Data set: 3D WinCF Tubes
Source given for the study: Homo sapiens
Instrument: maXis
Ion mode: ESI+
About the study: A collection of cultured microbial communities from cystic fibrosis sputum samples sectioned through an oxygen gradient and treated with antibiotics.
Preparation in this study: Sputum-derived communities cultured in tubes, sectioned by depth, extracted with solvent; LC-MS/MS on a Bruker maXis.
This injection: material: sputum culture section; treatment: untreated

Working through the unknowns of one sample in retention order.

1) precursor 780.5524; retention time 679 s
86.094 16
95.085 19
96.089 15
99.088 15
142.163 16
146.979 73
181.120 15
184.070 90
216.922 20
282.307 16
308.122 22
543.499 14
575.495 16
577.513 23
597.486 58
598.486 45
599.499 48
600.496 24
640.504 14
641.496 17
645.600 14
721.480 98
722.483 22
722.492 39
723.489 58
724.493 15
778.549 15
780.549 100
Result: Best ion formula, uncertain: C42H80NNaO8P+. Confidence 0.90.
Peaks:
95.085 C7H11+
181.120 C9H18NaO2+
721.480 C39H71NaO8P+ (C3H9N lost)
723.489 C39H73NaO8P+ (C3H7N lost)
780.549 C42H80NNaO8P+ precursor

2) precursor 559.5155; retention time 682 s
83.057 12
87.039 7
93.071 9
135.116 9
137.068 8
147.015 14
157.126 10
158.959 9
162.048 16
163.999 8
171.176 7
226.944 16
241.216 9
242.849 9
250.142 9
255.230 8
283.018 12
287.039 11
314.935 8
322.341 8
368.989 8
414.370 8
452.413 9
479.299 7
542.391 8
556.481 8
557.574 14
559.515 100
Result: Best ion formula, uncertain: C34H68N2NaO2+. Another ion of the same compound would help confirm this.

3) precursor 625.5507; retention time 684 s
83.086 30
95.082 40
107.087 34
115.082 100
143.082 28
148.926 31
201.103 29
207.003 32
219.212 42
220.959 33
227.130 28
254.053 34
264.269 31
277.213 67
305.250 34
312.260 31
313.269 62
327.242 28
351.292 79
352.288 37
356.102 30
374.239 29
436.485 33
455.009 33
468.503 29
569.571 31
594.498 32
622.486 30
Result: Fragments with one fitting formula: 83.086 C6H11+.

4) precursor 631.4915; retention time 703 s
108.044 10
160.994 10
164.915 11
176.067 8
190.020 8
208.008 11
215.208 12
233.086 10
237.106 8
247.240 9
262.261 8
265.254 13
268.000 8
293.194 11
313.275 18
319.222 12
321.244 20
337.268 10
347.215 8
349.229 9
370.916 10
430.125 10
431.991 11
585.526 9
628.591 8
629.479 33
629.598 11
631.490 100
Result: Best ion formula, uncertain: C39H67O6+. This scan alone may not settle the call.

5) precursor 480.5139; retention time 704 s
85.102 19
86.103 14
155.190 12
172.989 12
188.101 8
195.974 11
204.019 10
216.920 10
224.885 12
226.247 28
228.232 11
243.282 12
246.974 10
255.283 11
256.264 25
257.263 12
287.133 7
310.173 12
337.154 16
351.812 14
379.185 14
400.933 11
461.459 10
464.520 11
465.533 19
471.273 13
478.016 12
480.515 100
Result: Best ion formula, uncertain: C32H66NO+. Much of the strong signal is not assigned to this ion.

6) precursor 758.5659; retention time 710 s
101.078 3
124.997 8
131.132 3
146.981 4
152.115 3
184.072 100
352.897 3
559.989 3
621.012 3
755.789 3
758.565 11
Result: Likely formula C42H80NO8P ([M+H]+, ion C42H81NO8P+). Confidence 0.97.

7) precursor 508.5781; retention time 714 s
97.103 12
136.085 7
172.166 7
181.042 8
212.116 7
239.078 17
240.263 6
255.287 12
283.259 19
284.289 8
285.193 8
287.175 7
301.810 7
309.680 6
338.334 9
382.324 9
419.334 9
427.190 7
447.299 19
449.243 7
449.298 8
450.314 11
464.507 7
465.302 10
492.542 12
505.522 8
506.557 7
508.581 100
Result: Best ion formula, uncertain: C35H74N+. This scan alone may not settle the call. Much of the strong signal is not assigned to this ion.

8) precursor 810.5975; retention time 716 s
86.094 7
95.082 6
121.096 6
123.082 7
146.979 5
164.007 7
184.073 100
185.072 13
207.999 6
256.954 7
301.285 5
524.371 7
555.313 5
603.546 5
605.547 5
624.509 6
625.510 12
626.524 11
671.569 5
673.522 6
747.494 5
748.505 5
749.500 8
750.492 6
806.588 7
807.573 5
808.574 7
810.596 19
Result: Likely the lipid PC 38:4 (C46H84NO8P, [M+H]+). Confidence 0.78.
Peaks:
207.999 C5H7NO6P+
301.285 C22H37+
524.371 C26H55NO7P+
605.547 C39H73O4+
624.509 C37H71NO4P+
625.510 C34H74O7P+
671.569 C40H80O5P+
673.522 C45H69O4+
810.596 C46H85NO8P+ precursor
